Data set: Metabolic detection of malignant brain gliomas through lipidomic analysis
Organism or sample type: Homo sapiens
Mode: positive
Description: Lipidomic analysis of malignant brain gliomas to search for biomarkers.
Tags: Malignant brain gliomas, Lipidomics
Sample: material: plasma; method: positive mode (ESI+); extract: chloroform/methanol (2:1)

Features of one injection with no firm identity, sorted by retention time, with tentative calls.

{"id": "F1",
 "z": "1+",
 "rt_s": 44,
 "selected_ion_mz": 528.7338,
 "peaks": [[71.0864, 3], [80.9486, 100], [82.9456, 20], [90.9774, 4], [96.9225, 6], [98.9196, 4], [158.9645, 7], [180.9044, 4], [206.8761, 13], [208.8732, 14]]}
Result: Likely inorganic or metal-containing ion. Estimated probability 0.80.

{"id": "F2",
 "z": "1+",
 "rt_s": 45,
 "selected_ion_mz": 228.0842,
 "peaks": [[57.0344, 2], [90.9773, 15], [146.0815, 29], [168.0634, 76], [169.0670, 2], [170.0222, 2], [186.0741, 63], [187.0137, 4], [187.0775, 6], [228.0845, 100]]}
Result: Mass differences fit C2H2O to 186.0741, C2H4O2 to 168.0634. Small ions: 146.0815 C6H12NO3+. No confident formula. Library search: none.

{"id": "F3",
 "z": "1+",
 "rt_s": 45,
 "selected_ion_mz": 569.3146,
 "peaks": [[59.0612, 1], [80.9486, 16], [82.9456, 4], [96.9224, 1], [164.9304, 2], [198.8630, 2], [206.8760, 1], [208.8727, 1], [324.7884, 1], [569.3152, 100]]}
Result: Best ion formula, uncertain: C24H50NaO13+. Another ion of the same compound would help confirm this.

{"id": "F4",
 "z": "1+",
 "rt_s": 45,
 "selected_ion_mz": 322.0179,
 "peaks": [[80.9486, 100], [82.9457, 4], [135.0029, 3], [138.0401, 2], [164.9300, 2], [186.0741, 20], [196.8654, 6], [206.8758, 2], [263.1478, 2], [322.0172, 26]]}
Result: Likely inorganic or metal-containing ion. Estimated probability 0.80.

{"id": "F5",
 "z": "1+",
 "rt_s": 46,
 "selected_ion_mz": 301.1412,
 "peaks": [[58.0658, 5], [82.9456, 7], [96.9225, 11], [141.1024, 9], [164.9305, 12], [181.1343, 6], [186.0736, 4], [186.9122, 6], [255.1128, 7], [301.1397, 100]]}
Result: Small ions: 141.1024 C7H13N2O+, 58.0658 C3H8N+. No confident formula. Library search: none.

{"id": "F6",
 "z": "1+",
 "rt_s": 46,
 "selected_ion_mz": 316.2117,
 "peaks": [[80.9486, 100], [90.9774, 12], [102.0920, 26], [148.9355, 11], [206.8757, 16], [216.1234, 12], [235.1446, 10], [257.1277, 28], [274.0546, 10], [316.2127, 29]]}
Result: Best ion formula, uncertain: C16H30NO5+. Much of the strong signal is not assigned to this ion.

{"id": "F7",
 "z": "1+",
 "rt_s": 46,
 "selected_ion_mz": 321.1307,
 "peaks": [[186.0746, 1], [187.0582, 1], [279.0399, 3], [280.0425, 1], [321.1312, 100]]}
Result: The ion is C15H22NaO6+. Another ion of the same compound would help confirm this.

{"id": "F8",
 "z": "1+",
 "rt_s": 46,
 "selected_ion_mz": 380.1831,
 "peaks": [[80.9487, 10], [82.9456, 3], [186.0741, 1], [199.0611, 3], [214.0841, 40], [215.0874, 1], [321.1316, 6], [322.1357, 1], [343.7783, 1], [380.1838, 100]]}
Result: [M+Na]+ of C21H27NO4; best candidate, uncertain: Laudanosine, COc1ccc(CC2c3cc(OC)c(OC)cc3CCN2C)cc1OC. Estimated probability 0.67.
Possible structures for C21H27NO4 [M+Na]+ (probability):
0.67 Laudanosine, COc1ccc(CC2c3cc(OC)c(OC)cc3CCN2C)cc1OC
0.05 COc1cc2c(cc1OC)C(Cc1cccc(OC)c1OC)N(C)CC2
0.28 none of these
Peaks:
380.1838: C21H27NNaO4+ (precursor)
214.0841: C11H13NNaO2+

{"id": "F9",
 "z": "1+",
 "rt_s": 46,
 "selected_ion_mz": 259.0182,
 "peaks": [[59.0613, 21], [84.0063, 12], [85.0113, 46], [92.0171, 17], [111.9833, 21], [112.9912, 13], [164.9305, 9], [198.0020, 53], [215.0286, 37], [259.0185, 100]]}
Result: Ion C7H12N2NaO3S2+, likely [M+Na]+ of C7H12N2O3S2; structure open. Estimated probability 0.71.
Possible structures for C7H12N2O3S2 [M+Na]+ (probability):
0.12 NC(=O)CSSCC=CCOC(N)=O (in silico)
0.88 none of these
Peaks:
259.0185: C7H12N2NaO3S2+ (precursor)
215.0286: C6H12N2NaOS2+ (loss of CO2)
198.0020: C6H9NNaOS2+ (loss of CH3NO2)
111.9833: C2H3NNaOS+
92.0171: C2H6NOS+
85.0113: C4H5S+
84.0063: CH3NNaO2+
59.0613: C2H7N2+

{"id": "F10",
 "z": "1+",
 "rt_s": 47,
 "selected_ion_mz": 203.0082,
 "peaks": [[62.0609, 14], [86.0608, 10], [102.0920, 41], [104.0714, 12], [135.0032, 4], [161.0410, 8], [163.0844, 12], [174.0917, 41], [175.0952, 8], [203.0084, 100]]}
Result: No confident formula. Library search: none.

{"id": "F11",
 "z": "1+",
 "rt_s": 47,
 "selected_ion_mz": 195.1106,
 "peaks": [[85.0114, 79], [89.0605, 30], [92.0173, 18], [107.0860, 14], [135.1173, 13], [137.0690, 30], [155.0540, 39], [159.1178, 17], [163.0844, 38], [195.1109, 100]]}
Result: Mass differences fit CH4O to 163.0844. Small ions: 89.0605 C4H9O2+. Often a marker: 89.0605 (polyethylene glycol unit); isomers are possible. No confident formula. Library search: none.

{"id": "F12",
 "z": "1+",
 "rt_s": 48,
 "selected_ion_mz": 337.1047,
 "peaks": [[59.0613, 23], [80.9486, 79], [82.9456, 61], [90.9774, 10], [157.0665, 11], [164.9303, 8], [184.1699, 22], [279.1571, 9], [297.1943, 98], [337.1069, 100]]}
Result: Best ion formula, uncertain: C18H18NaO5+. This spectrum alone may not be enough to confirm it.

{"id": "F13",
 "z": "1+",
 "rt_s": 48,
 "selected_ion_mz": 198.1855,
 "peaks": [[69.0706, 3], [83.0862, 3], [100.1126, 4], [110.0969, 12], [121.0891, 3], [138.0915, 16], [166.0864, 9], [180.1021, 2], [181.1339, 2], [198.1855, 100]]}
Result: Best ion formula, uncertain: C12H24NO+.

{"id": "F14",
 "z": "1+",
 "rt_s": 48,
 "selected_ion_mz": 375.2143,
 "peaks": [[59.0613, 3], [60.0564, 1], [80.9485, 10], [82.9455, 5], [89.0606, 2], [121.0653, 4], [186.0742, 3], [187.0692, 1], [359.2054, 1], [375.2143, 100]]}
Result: Best ion formula, uncertain: C20H32NaO5+. A better scan would help confirm this.

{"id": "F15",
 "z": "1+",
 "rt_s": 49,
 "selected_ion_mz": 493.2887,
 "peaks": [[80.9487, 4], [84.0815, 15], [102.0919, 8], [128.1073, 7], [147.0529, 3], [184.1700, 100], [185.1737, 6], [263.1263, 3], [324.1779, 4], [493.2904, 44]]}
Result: Small ions: 128.1073 C7H14NO+, 102.0919 C5H12NO+, 84.0815 C5H10N+. No confident formula. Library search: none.

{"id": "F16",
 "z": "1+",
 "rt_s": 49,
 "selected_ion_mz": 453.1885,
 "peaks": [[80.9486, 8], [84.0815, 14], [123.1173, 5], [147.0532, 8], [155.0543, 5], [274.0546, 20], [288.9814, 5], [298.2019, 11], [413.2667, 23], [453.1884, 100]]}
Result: Small ions: 123.1173 C9H15+, 84.0815 C5H10N+. Often a marker: 84.0815 (lysine or pipecolate immonium); isomers are possible. No confident formula. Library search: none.

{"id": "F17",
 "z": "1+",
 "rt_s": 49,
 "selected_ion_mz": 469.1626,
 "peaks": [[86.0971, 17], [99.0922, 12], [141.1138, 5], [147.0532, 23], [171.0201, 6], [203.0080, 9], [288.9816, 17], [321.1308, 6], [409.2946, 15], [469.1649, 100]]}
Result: Small ions: 141.1138 C6H13N4+, 99.0922 C5H11N2+, 86.0971 C5H12N+. Often a marker: 86.0971 (leucine or isoleucine immonium); isomers are possible. No confident formula. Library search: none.

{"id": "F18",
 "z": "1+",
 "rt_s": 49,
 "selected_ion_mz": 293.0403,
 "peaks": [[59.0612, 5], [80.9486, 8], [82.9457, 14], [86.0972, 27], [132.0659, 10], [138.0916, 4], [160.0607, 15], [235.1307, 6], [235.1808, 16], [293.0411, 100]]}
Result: Small ions: 86.0972 C5H12N+. Often a marker: 86.0972 (leucine or isoleucine immonium); isomers are possible. No confident formula. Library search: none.

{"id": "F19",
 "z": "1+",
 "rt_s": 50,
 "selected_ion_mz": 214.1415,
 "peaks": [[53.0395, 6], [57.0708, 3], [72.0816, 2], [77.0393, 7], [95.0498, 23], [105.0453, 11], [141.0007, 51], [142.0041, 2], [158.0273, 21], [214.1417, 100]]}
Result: The ion is C9H21NNaO3+. Another ion of the same compound would help confirm this.

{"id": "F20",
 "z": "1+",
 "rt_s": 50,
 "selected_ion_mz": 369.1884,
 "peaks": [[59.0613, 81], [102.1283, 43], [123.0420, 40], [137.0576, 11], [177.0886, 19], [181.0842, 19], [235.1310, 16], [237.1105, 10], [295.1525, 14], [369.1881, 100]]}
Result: Small ions: 102.1283 C6H16N+. No confident formula. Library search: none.

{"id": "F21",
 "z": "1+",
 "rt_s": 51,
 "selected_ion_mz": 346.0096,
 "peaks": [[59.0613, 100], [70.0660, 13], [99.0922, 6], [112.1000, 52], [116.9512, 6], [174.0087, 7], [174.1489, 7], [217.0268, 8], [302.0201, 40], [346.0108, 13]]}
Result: Probably not a sample metabolite as such: iron adduct ion, FeC10H14N2O8+. Estimated probability 0.56.

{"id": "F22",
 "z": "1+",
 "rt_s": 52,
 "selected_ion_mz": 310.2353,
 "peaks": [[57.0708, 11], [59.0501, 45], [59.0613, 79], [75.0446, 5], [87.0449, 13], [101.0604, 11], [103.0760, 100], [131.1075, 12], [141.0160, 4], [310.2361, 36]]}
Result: [M+Na]+ of C16H33NO3; a weak lead is Lauryl diethanolamide, CCCCCCCCCCCC(=O)N(CCO)CCO or something close to it. Another ion of the same compound would help confirm this. Estimated probability 0.59.
Peaks:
310.2361: C16H33NNaO3+ (precursor)
131.1075: C7H15O2+
103.0760: C5H11O2+
101.0604: C5H9O2+
87.0449: C4H7O2+
75.0446: C3H7O2+
59.0501: C3H7O+
57.0708: C4H9+

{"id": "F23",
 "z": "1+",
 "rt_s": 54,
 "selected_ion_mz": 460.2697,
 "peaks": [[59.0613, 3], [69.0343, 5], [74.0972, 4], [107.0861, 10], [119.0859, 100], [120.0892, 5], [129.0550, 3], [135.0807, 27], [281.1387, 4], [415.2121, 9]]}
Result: Tentative formulas, best first: C26H38NO6+, score 0.80. If C26H38NO6+: peaks explained: 415.2121 C24H31O6+, 281.1387 C15H21O5+, 135.0807 C9H11O+, 119.0859 C9H11+, 107.0861 C8H11+, 74.0972 C4H12N+, 69.0343 C4H5O+. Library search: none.

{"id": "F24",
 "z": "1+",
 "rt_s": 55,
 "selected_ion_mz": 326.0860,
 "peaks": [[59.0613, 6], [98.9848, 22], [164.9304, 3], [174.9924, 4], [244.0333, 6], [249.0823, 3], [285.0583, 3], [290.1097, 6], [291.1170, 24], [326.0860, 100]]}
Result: [M+H]+ of C18H13ClFN3, probably Midazolam, Cc1ncc2n1-c1ccc(Cl)cc1C(c1ccccc1F)=NC2. Class: Benzodiazepines. Estimated probability 0.83.
Possible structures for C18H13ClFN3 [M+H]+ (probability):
0.83 Midazolam, Cc1ncc2n1-c1ccc(Cl)cc1C(c1ccccc1F)=NC2
0.03 Cc1ncc2n1-c1ccc(F)cc1C(c1ccccc1Cl)=NC2 (in silico)
0.14 none of these
Peaks:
326.0860: C18H14ClFN3+ (precursor)
291.1170: C18H14FN3+•
290.1097: C18H13FN3+ (loss of HCl)
249.0823: C16H10FN2+ (loss of C2H4ClN)
244.0333: C14H8ClFN+ (loss of C4H6N2)
59.0613: C2H7N2+

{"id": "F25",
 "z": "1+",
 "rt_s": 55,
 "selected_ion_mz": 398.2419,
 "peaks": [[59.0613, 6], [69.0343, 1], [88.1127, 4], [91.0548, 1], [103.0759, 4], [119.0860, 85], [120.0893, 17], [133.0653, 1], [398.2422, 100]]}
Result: [M+Na]+ of C21H33N3O3; a weak lead is CC(C)(C)C(=O)Nc1cc(NC(=O)C(C)(C)C)cc(NC(=O)C(C)(C)C)c1 or something close to it. Another ion of the same compound would help confirm this. Estimated probability 0.51.
Peaks:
398.2422: C21H33N3NaO3+ (precursor)
119.0860: C9H11+
103.0759: C5H11O2+
88.1127: C5H14N+
59.0613: C2H7N2+

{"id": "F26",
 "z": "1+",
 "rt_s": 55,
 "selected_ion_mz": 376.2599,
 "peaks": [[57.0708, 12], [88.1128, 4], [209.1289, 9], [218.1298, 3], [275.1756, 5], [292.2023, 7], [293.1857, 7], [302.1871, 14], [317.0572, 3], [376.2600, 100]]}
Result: [M+H]+ of C21H33N3O3, probably CC(C)(C)C(=O)Nc1cc(NC(=O)C(C)(C)C)cc(NC(=O)C(C)(C)C)c1. Class: Benzene and substituted derivatives. Estimated probability 0.73.
Possible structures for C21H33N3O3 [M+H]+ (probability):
0.73 CC(C)(C)C(=O)Nc1cc(NC(=O)C(C)(C)C)cc(NC(=O)C(C)(C)C)c1
0.27 none of these
Peaks:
376.2600: C21H34N3O3+ (precursor)
302.1871: C17H24N3O2+ (loss of C4H10O)
292.2023: C16H26N3O2+ (loss of C5H8O)
275.1756: C16H23N2O2+
218.1298: C12H16N3O+
209.1289: C11H17N2O2+
88.1128: C5H14N+
57.0708: C4H9+

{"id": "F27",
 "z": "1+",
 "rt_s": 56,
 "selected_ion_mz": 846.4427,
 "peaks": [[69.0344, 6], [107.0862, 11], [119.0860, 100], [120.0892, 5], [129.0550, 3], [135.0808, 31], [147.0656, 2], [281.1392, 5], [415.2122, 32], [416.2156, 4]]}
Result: Best ion formula, uncertain: C48H64NO12+. Another ion of the same compound would help confirm this. Estimated probability 0.60.
Peaks:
415.2122: C24H31O6+
281.1392: C15H21O5+
135.0808: C9H11O+
119.0860: C9H11+
107.0862: C8H11+
69.0344: C4H5O+

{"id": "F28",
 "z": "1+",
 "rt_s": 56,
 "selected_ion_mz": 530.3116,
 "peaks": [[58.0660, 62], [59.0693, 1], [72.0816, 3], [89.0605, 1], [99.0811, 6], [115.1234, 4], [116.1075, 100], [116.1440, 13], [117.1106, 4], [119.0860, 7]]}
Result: Small ions: 119.0860 C9H11+, 116.1440 C7H18N+, 116.1075 C6H14NO+, 99.0811 C6H11O+. No confident formula. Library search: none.

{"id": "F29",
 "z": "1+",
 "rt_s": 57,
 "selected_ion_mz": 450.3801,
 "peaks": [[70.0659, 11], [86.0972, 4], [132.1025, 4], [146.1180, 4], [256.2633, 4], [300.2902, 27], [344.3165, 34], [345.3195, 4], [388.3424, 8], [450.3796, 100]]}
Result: [M+H]+ of C24H51NO6; a weak lead is CCCCCCCCCCCCN(CCOCCOCCO)CCOCCOCCO or something close to it. Estimated probability 0.52.
Possible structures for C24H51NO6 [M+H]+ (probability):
0.40 CCCCCCCCCCCCN(CCOCCOCCO)CCOCCOCCO
0.04 CCCCCCCCCCCCN(CCOCCO)CCOCCOCCOCCO (in silico)
0.56 none of these
Peaks:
450.3796: C24H52NO6+ (precursor)
388.3424: C22H46NO4+ (loss of C2H6O2)
344.3165: C20H42NO3+
300.2902: C18H38NO2+
146.1180: C7H16NO2+
132.1025: C6H14NO2+
86.0972: C5H12N+
70.0659: C4H8N+

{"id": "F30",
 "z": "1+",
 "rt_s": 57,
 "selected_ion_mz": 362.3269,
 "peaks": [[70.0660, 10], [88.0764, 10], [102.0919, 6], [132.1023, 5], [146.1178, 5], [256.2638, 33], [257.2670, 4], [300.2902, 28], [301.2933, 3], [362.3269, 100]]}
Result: [M+H]+ of C20H43NO4; a weak lead is CCCCCCCCCCCCN(CCOCCO)CCOCCO or something close to it. Class: Organonitrogen compounds. Estimated probability 0.56.
Possible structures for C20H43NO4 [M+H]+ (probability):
0.56 CCCCCCCCCCCCN(CCOCCO)CCOCCO
0.44 none of these
Peaks:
362.3269: C20H44NO4+ (precursor)
300.2902: C18H38NO2+ (loss of C2H6O2)
256.2638: C16H34NO+
146.1178: C7H16NO2+
132.1023: C6H14NO2+
102.0919: C5H12NO+
88.0764: C4H10NO+
70.0660: C4H8N+

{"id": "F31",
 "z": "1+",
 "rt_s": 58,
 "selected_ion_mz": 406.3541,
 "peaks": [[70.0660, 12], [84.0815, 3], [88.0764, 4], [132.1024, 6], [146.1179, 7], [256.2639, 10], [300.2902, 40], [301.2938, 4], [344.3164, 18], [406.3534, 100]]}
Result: [M+H]+ of C22H47NO5; a weak lead is CCCCCCCCCCCCN(CCOCCO)CCOCCOCCO or something close to it. Class: Organonitrogen compounds. Estimated probability 0.70.
Possible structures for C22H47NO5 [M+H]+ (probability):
0.70 CCCCCCCCCCCCN(CCOCCO)CCOCCOCCO
0.03 CCCCCCCCCCCCN(CCO)CCOCCOCCOCCO
0.27 none of these
Peaks:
406.3534: C22H48NO5+ (precursor)
344.3164: C20H42NO3+ (loss of C2H6O2)
300.2902: C18H38NO2+
256.2639: C16H34NO+
146.1179: C7H16NO2+
132.1024: C6H14NO2+
88.0764: C4H10NO+
84.0815: C5H10N+
70.0660: C4H8N+

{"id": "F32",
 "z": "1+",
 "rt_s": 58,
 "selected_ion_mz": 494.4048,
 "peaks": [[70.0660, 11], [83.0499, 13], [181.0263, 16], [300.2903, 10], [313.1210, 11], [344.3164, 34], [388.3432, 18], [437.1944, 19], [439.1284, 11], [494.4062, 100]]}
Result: Best ion formula, uncertain: C26H56NO7+. Estimated probability 0.63.
Possible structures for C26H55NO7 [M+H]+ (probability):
0.22 CCCCCCCCCCCCN(CCOCCOCCO)CCOCCOCCOCCO (in silico)
0.78 none of these
Peaks:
494.4062: C26H56NO7+ (precursor)
388.3432: C22H46NO4+
344.3164: C20H42NO3+
300.2903: C18H38NO2+
83.0499: C5H7O+
70.0660: C4H8N+

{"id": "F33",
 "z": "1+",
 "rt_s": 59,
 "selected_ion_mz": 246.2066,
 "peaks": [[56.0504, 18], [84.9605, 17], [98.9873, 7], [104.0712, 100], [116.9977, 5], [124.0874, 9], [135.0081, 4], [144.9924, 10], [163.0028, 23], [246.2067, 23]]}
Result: Small ions: 104.0712 C4H10NO2+. Tentative formulas, best first: C13H28NO3+, score 0.21. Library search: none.

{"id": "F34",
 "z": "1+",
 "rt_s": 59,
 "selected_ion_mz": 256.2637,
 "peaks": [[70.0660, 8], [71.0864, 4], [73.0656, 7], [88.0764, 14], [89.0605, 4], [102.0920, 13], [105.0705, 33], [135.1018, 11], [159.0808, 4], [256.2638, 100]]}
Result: The ion is C16H34NO+.
